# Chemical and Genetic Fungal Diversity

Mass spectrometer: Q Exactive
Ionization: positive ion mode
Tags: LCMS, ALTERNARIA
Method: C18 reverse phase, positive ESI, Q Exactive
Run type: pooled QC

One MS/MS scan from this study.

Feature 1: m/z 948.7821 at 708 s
**Abundant (20-100%)** 67.054 [C5H7+] / 69.070 [C5H9+] / 69.970 / 79.054 [C6H7+] / 81.070 [C6H9+] / 83.085 [C6H11+] / 93.070 [C7H9+] / 95.085 [C7H11+] / 97.101 [C7H13+] / 107.085 [C8H11+] / 109.101 [C8H13+] / 119.085 [C9H11+] / 121.101 [C9H13+] / 123.117 [C9H15+] / 135.116 [C10H15+] / 147.116 [C11H15+] / 149.132 [C11H17+] / 275.201 [C18H27O2+] / 277.216 [C18H29O2+] / 339.288 [C21H39O3+] / 349.197 / 491.371 [C30H51O5+] / 493.387 [C30H53O5+] / 531.404 [C33H55O5+] / 533.417 [C33H57O5+] / 601.517 [C39H69O4+] / 602.523 / 603.533 [C39H71O4+] / 613.482 / 631.490 [C39H67O6+]
**Less abundant (5-20%)** 71.085 [C5H11+] / 133.101 [C10H13+] / 265.252 [C18H33O+] / 337.275 [C24H35N+•] / 604.531 / 619.530 [C39H71O5+]
Annotation: Ion formula probably C57H106NO9+.
